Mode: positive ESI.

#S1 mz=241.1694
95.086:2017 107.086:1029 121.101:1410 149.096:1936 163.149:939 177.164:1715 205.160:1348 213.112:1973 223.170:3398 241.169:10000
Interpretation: Low-mass fragments fit 163.149 C12H19+, 121.101 C9H13+, 107.086 C8H11+, 95.086 C7H11+. Retention time: 514 s.

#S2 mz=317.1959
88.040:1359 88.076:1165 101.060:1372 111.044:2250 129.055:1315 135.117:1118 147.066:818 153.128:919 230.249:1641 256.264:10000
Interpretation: Likely formula C16H28O6 ([M+H]+, ion C16H29O6+). Retention time: 516 s.

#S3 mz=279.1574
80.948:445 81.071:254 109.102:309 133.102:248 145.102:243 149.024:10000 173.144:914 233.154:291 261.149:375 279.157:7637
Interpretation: Tentative formulas, best first: C14H24NaO4+ (score 0.10, explains 61%). Retention time: 518 s.

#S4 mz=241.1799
95.086:1799 [C7H11+] 107.086:1825 [C8H11+] 135.117:1998 [C10H15+] 147.117:2188 [C11H15+] 163.112:3057 [C11H15O+] 163.148:1788 [C12H19+] 177.164:2333 [C13H21+] 205.159:1829 [C14H21O+] 223.170:10000 [C14H23O2+] 227.129:4075
Interpretation: Likely formula C14H24O3 ([M+H]+, ion C14H25O3+). (p = 0.71). Retention time: 518 s.

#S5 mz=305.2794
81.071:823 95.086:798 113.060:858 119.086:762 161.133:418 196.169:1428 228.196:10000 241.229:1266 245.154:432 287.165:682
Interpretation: Low-mass fragments fit 95.086 C7H11+, 81.071 C6H9+. Tentative formulas, best first: C16H37N2O3+ (score 0.19, explains 68%). Retention time: 516 s.

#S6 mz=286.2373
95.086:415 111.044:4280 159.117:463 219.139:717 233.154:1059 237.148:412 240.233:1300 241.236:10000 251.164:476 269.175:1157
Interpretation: Mass differences fit CH2O2 to 240.233. Retention time: 518 s.

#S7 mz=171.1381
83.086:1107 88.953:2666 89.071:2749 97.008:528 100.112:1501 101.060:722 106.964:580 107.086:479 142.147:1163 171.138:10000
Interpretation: Likely formula C10H18O2 ([M+H]+, ion C10H19O2+). Retention time: 513 s.

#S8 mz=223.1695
95.086:1804 [C7H11+] 107.086:1838 [C8H11+] 121.101:2213 [C9H13+] 147.117:2734 [C11H15+] 149.024:8711 163.148:2581 [C12H19+] 177.055:1746 199.997:2196 205.159:2122 [C14H21O+] 223.169:10000 [C14H23O2+ (precursor)]
Interpretation: Ion formula C14H23O2+; adduct and structure open. (p = 0.96). Retention time: 517 s.

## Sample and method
Source given for the study: environmental samples
Acquired on: Q-Exactive
Preparation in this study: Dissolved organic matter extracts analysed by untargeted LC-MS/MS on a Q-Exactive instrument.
Method: Q-Exactive LC-MS/MS
Material: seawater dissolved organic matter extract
Study: DOM Scripps Pier - 02162016
